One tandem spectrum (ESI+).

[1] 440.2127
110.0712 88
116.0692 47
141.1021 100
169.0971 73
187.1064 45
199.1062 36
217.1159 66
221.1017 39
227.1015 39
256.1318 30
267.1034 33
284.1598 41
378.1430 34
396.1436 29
Low-mass fragments fit 141.1021 C7H13N2O+, 116.0692 C5H10NO2+. Observed at 0.6 min.

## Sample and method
Species: Mus musculus
MS platform: maXis
Preparation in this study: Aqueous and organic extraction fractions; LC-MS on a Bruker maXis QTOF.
Extract: aqueous
Project: Mouse dataset
Repository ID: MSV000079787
